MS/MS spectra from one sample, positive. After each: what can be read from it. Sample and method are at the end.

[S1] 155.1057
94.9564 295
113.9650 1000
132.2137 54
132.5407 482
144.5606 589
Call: Tentative composition C9H15O2+. Possibly formed in the source. Some main peaks are unassigned, so the spectrum may be mixed. Retention time: 2.1 min.

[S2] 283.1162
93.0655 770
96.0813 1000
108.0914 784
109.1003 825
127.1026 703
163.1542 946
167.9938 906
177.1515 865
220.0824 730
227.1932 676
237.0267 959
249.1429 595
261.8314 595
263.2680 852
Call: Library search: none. No confident formula. By mass alone: 163.1542 C6H19N4O+, 96.0813 C6H10N+. Retention time: 3.1 min.

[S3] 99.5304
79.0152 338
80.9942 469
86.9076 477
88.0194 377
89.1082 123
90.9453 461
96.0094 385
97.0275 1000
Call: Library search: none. No confident formula. Retention time: 3.7 min.

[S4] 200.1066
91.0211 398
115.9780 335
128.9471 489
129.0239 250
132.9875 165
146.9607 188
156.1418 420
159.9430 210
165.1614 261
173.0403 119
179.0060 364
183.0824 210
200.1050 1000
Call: Tentative composition C13H14NO+. The call may need more than this one scan. Some main peaks are unassigned, so the spectrum may be mixed. Retention time: 4.7 min.

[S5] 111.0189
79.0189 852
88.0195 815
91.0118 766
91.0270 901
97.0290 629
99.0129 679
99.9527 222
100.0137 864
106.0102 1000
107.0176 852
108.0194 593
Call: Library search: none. No confident formula. Precursor loses HF to 91.0118. Retention time: 6.4 min.

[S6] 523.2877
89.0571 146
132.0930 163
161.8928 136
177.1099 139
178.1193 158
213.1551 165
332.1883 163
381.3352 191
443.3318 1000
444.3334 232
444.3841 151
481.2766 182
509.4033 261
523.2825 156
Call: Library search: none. No confident formula. Precursor loses C2H2O to 481.2766, SO3 to 443.3318. Retention time: 7.0 min.

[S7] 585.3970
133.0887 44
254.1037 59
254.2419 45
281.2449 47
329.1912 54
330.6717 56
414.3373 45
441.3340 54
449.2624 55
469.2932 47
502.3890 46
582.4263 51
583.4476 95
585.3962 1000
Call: Tentative composition C30H58NaO9+. The call may need more than this one scan. Retention time: 7.4 min.

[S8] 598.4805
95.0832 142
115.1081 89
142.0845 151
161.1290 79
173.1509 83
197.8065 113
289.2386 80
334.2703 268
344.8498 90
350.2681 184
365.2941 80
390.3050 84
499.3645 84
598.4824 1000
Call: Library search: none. No confident formula. Retention time: 9.2 min.

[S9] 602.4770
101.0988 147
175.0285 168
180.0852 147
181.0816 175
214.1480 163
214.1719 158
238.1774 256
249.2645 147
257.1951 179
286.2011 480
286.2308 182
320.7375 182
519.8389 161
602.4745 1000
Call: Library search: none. No confident formula. Retention time: 9.3 min.

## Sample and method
Sample origin: Homo sapiens
Mass spectrometer: maXis
Study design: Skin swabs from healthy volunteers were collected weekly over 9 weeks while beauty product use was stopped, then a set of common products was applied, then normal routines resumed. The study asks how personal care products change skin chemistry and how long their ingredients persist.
Treatment: personal products before study
Material: skin swab, Face
Time: week 0
Clinical group: healthy
Method: C18 positive ESI, maXis Q-TOF
Project: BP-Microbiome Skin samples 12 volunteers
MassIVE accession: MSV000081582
